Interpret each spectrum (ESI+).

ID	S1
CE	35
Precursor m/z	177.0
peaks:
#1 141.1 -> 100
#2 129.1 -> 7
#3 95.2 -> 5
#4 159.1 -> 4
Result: Ion formula probably C6H9O6+. The call may need more than this one scan. It comes off at 514 s.

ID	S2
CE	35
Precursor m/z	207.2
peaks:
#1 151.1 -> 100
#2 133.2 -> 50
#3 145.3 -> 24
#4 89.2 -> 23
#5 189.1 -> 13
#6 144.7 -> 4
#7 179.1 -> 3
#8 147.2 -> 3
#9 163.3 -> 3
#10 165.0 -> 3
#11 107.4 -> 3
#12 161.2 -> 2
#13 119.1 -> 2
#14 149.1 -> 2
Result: Ion formula probably C10H23O4+. The call may need more than this one scan. It comes off at 943 s.

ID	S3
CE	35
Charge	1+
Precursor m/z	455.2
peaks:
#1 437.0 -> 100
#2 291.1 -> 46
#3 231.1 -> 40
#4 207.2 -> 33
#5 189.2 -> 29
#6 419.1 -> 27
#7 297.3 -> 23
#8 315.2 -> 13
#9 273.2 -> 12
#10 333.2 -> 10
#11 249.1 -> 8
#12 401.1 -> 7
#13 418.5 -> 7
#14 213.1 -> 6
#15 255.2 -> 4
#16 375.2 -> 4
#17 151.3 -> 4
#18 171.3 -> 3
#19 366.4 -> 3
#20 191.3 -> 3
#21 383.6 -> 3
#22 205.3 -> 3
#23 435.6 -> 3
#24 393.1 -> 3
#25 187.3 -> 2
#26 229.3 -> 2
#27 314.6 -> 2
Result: Ion formula probably C22H31O10+. The call may need more than this one scan. It comes off at 1342 s.

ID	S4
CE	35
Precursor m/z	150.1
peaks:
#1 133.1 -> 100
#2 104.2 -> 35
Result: Ion formula probably C5H12NO2S+. The call may need more than this one scan. It comes off at 505 s.

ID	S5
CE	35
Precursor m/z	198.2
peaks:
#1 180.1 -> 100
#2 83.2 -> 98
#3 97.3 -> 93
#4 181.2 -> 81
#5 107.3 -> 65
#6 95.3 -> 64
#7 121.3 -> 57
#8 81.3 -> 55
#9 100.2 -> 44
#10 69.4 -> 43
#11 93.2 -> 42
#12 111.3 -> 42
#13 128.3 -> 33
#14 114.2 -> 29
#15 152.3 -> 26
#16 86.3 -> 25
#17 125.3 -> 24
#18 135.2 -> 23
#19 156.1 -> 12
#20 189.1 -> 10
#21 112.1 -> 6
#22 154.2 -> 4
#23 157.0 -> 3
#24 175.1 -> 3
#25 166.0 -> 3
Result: Ion formula probably C12H24NO+. The call may need more than this one scan. It comes off at 587 s.

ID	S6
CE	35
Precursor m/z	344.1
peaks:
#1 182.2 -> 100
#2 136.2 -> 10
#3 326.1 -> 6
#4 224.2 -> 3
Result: Ion formula probably C15H22NO8+. The call may need more than this one scan. It comes off at 769 s.

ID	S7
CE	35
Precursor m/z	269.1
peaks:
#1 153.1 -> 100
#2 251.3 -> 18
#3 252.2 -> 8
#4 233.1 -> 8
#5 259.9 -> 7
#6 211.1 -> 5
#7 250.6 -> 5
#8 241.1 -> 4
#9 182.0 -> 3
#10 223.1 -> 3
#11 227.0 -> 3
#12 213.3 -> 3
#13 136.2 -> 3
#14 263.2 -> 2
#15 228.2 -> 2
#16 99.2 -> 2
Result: Ion formula probably C10H13N4O5+. The call may need more than this one scan. It comes off at 809 s.

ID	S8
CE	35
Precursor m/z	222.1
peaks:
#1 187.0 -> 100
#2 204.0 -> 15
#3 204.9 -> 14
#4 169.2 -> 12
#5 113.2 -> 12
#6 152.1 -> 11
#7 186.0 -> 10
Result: Ion formula probably C7H12NO7+. The call may need more than this one scan. It comes off at 595 s.

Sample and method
Study organism: Spinacia oleracea
Acquired on: LTQ-FT (Thermo Fisher Scientific)
Run details: organism: Spinacia oleracea; tissue: leaf; cultivar: Kurohaminstarland
Title: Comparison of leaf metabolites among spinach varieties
